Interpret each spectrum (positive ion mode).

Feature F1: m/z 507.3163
major, over 50% | 327.2526 [C19H35O4+]	345.2632 [C19H37O5+]
moderate, 15 to 50% | 83.0860 [C6H11+]	85.0289 [C4H5O2+]	95.0860 [C7H11+]	97.0288 [C5H5O2+]	97.1015 [C7H13+]	121.1013 [C9H13+]	127.0390 [C6H7O3+]	135.1168 [C10H15+]	217.1949 [C16H25+]	235.2052	253.2160 [C16H29O2+]	309.2428 [C19H33O3+]
minor, up to 15% | 69.0341 [C4H5O+]	69.0704 [C5H9+]	81.0704 [C6H9+]	109.1013 [C8H13+]	111.1169 [C8H15+]	145.0494 [C6H9O4+]	147.1164 [C11H15+]	507.3169 [C25H47O10+ precursor]
Interpretation: Ion formula probably C25H47O10+. tR 5.2 min.

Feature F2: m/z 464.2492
major, over 50% | 115.0391 [C5H7O3+]	133.0495 [C5H9O4+]	135.1168 [C10H15+]
moderate, 15 to 50% | 85.0289 [C4H5O2+]	87.0445 [C4H7O2+]	93.0702 [C7H9+]	97.0287 [C5H5O2+]	107.0858 [C8H11+]	145.0495 [C6H9O4+]
minor, up to 15% | 57.0343	69.0342 [C4H5O+]	73.0290 [C3H5O2+]	127.0389 [C6H7O3+]	150.0761 [C5H12NO4+]	153.1273 [C10H17O+]	163.0600 [C6H11O5+]	177.1271 [C12H17O+]	241.0704	259.0805	267.1588 [C15H23O4+]	277.0916	295.1021
Interpretation: [M+NH4]+ of C21H34O10; a weak lead is CC1(C)C2C=C(COC3OC(COC4OCC(O)(CO)C4O)C(O)C(O)C3O)CC1C2 or something close to it. Likely class: Prenol lipids. tR 5.3 min.
Possible structures for C21H34O10 [M+NH4]+ (probability): CC1(C)C2CC=C(COC3OC(COC4OCC(O)(CO)C4O)C(O)C(O)C3O)C1C2 0.07; CC1(C)C2CC=C(COC3OC(COC4OC(CO)C(O)C4O)C(O)C(O)C3O)C1C2 0.06; CC1(C)C2C=C(COC3OC(COC4OCC(O)(CO)C4O)C(O)C(O)C3O)CC1C2 0.06; CC1(C)C2CC=C(COC3OC(COC4OCC(O)C(O)C4O)C(O)C(O)C3O)C1C2 0.05; other 0.76

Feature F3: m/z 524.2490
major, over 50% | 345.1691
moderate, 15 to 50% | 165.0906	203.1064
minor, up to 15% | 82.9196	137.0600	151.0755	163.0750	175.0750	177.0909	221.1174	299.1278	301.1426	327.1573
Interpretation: Likely formula C26H34O10 ([M+NH4]+, ion C26H38NO10+). tR 5.3 min.

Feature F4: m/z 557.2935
major, over 50% | 557.2917 [C26H46NaO11+ precursor]
moderate, 15 to 50% | 333.0790 [C11H18NaO10+]	335.0945 [C11H20NaO10+]
minor, up to 15% | 58.9130	91.0545 [C7H7+]	198.0253	395.2399
Interpretation: Ion formula probably C26H46NaO11+. tR 5.4 min.
Possible structures for C26H46O11 [M+Na]+ (probability): CC1(O)CCCC2(C)CCC(C(C)(C)OC3OC(COC4OCC(O)(CO)C4O)C(O)C(O)C3O)CC12 0.14; CC1(O)CCCC2(C)CCC(C(C)(C)OC3OC(COC4OCC(O)C(O)C4O)C(O)C(O)C3O)CC12 0.08; C=CC(C)(CCC=C(C)CCC(O)C(C)C)OC1OC(CO)C(OC2OCC(O)C(O)C2O)C(O)C1O (in silico) 0.04; other 0.74

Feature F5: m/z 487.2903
major, over 50% | 261.2211 [C18H29O+]	279.2314
moderate, 15 to 50% | 243.2107 [C18H27+]	307.2264 [C19H31O3+]	325.2367
minor, up to 15% | 85.0287 [C4H5O2+]	109.1010	121.1013	145.0491	159.1169 [C12H15+]	179.1072	187.1471	193.1216	289.2146
Interpretation: Ion formula probably C25H43O9+. tR 5.6 min.

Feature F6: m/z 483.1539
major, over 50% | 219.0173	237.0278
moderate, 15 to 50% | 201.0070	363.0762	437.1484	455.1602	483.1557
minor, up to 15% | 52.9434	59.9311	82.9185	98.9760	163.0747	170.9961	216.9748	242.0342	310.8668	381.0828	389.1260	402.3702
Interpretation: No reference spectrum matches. Ranked ion formulas (unconfirmed): C20H27N4O8S+ (score 0.23, explains 75%). Neutral losses: CO to 455.1602, CH2O2 to 437.1484. tR 6.1 min.

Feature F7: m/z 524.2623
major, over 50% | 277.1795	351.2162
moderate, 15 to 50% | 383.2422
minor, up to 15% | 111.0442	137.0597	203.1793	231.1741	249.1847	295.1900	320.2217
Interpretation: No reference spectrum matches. Ranked ion formulas (unconfirmed): C28H39NNaO7+ (score 0.37, explains 93%). tR 6.1 min.

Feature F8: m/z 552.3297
major, over 50% | 104.1072 [C5H14NO+]	184.0731 [C5H15NO4P+]
moderate, 15 to 50% | 552.3284 [C26H51NO9P+ precursor]
minor, up to 15% | 60.0815	82.9259	86.0968 [C5H12N+]	124.9994	394.2007	399.8816	412.2103 [C17H35NO8P+]	452.2404	534.3186 [C26H49NO8P+]
Interpretation: Tentatively the lipid LPC 18:2;O2 (C26H50NO9P, [M+H]+). tR 6.2 min.

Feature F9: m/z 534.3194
major, over 50% | 104.1073 [C5H14NO+]	184.0732 [C5H15NO4P+]
moderate, 15 to 50% | 516.3083 [C26H47NO7P+]
minor, up to 15% | 86.0968 [C5H12N+]	498.2958	534.3194 [C26H49NO8P+ precursor]
Interpretation: Likely the lipid PC 18:2 (C26H48NO8P, [M+H]+). tR 6.4 min.

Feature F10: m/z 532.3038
major, over 50% | 184.0732 [C5H15NO4P+]
moderate, 15 to 50% | 104.1073 [C5H14NO+]	532.3020 [C26H47NO8P+ precursor]
minor, up to 15% | 66.9871	71.9951	86.0970 [C5H12N+]	97.0109	125.0000	203.1796 [C15H23+]	453.1306	514.2885
Interpretation: Likely the lipid PC 18:3 (C26H46NO8P, [M+H]+). tR 6.6 min.

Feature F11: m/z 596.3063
major, over 50% | 137.0596 [C8H9O2+]	163.0753 [C10H11O2+]	327.1585
moderate, 15 to 50% | 133.0649 [C9H9O+]	151.0753 [C9H11O2+]	295.1328 [C19H19O3+]
minor, up to 15% | 85.0288 [C4H5O2+]	101.9445	147.0803 [C10H11O+]	203.1072 [C13H15O2+]	345.1694 [C20H25O5+]	426.9561
Interpretation: Likely formula C30H42O11 ([M+NH4]+, ion C30H46NO11+). tR 6.6 min.

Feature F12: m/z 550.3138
major, over 50% | 104.1073 [C5H14NO+]	184.0732 [C5H15NO4P+]
moderate, 15 to 50% | 424.2091 [C18H35NO8P+]
minor, up to 15% | 58.0659	59.0737	60.0815	86.0969 [C5H12N+]	124.9998	222.0890	312.1207	331.1027	406.1993 [C18H33NO7P+]	516.3083	532.3033 [C26H47NO8P+]	550.3132 [C26H49NO9P+ precursor]
Interpretation: Tentatively the lipid LPC 18:3;O2 (C26H48NO9P, [M+H]+). tR 6.7 min.

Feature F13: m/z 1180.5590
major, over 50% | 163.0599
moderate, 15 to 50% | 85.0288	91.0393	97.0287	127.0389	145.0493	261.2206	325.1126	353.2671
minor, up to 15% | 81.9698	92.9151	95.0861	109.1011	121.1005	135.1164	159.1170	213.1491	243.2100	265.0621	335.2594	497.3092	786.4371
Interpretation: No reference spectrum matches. No formula scored well. Low-mass fragments fit 127.0389 C6H7O3+, 109.1011 C8H13+, 97.0287 C5H5O2+, 91.0393 C3H7O3+, 85.0288 C4H5O2+. tR 6.7 min.

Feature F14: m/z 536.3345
major, over 50% | 104.1073 [C5H14NO+]	184.0732 [C5H15NO4P+]
moderate, 15 to 50% | 518.3232
minor, up to 15% | 86.0970 [C5H12N+]	500.3127	536.3323 [C26H51NO8P+ precursor]
Interpretation: Tentatively the lipid LPC 18:2;O (C26H50NO8P, [M+H]+). tR 6.8 min.

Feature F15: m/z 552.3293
major, over 50% | 104.1073 [C5H14NO+]	184.0732 [C5H15NO4P+]
minor, up to 15% | 58.0659	59.0737	86.0970 [C5H12N+]	124.9999	256.0948	312.1204 [C11H23NO7P+]	326.1377	368.1830 [C15H31NO7P+]	423.2374	455.2276	518.3229	534.3166	552.3306 [C26H51NO9P+ precursor]
Interpretation: Tentatively the lipid LPC 18:2;O2 (C26H50NO9P, [M+H]+). tR 6.9 min.

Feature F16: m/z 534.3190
major, over 50% | 184.0732 [C5H15NO4P+]
moderate, 15 to 50% | 104.1072 [C5H14NO+]
minor, up to 15% | 86.0969	128.9091	407.3893	534.3169 [C26H49NO8P+ precursor]
Interpretation: Likely the lipid PC 18:2 (C26H48NO8P, [M+H]+). tR 7.0 min.

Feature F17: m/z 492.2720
major, over 50% | 269.1743	351.2526 [C21H35O4+]
moderate, 15 to 50% | 126.1278 [C8H16N+]	229.1431 [C12H21O4+]	264.1358 [C11H23NO4P+]	277.2168 [C18H29O2+]	474.2603
minor, up to 15% | 67.0550 [C5H7+]	81.0704 [C6H9+]	99.0808 [C6H11O+]	109.1011 [C8H13+]	144.1382 [C8H18NO+]	149.1323 [C11H17+]	151.1108	161.1316	179.1425	259.2058 [C18H27O+]	296.8338	374.1720	392.1829 [C17H31NO7P+]	474.1998	492.2711 [C23H43NO8P+ precursor]
Interpretation: Tentatively the lipid LPE 18:3;O (C23H42NO8P, [M+H]+). tR 7.0 min.

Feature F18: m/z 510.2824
major, over 50% | 62.0607 [C2H8NO+]	166.1590 [C11H20N+]	229.1432 [C12H21O4+]	335.2579 [C21H35O3+]
moderate, 15 to 50% | 67.0549 [C5H7+]	81.0705 [C6H9+]	95.0859 [C7H11+]	109.1014 [C8H13+]	173.1173 [C9H17O3+]	180.1382 [C11H18NO+]	184.1696 [C11H22NO+]	241.1439 [C13H21O4+]	264.1356 [C15H20O4+•]	334.1398
minor, up to 15% | 69.0706 [C5H9+]	82.0657 [C5H8N+]	93.0704 [C7H9+]	155.0102 [C3H8O5P+]	261.2216 [C18H29O+]	304.2622	352.1523 [C14H27NO7P+]	476.2780
Interpretation: Ion formula probably C23H45NO9P+. Another ion of the same compound would help confirm this. tR 7.0 min.

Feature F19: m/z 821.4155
major, over 50% | 85.0289 [C4H5O2+]	91.0394 [C3H7O3+]	97.0288 [C5H5O2+]	127.0389 [C6H7O3+]	145.0494 [C6H9O4+]	335.2577 [C21H35O3+]
moderate, 15 to 50% | 61.0291 [C2H5O2+]	81.0704 [C6H9+]	95.0860 [C7H11+]	103.0393 [C4H7O3+]	163.0601 [C6H11O5+]	183.0651 [C9H11O4+]	261.2209 [C18H29O+]
minor, up to 15% | 67.0549 [C5H7+]	69.0342 [C4H5O+]	73.0291 [C3H5O2+]	81.0340 [C5H5O+]	99.0445 [C5H7O2+]	109.0285 [C6H5O2+]	121.1013 [C9H13+]	173.1325 [C13H17+]	243.2103
Interpretation: Ion formula probably C39H65O18+. tR 7.2 min.

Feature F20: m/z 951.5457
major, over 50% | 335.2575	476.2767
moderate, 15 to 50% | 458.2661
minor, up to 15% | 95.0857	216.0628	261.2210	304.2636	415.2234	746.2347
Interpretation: Ion formula probably C46H85N2O14P2+. Another ion of the same compound would help confirm this. tR 7.6 min.

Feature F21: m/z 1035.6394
major, over 50% | 104.1072 [C5H14NO+]	184.0731 [C5H15NO4P+]	518.3235
moderate, 15 to 50% | 500.3127
minor, up to 15% | 86.0968 [C5H12N+]	1035.6405 [C52H97N2O14P2+ precursor]
Interpretation: Likely the lipid LPC 18:3 (C26H48NO7P, [2M+H]+). Another ion of the same compound would help confirm this. tR 7.6 min.

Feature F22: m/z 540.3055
major, over 50% | 104.1073 [C5H14NO+]	481.2321 [C23H39NaO7P+]
moderate, 15 to 50% | 146.9816 [C2H5NaO4P+]	540.3053 [C26H48NNaO7P+ precursor]
minor, up to 15% | 86.0969 [C5H12N+]	335.2575 [C19H36NaO3+]
Interpretation: Likely formula C26H48NO7P ([M+Na]+, ion C26H48NNaO7P+). Likely class: Glycerophospholipids. tR 7.6 min.

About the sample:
Source: Rhus aromatica
Mass spectrometer: Orbitrap Fusion
Study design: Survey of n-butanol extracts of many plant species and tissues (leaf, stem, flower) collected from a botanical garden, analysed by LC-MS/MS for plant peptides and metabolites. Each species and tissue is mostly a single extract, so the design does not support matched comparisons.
Material: leaf
Setting: botanical garden, adult live plants
Dataset: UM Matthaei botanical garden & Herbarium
Keywords: Plant peptides
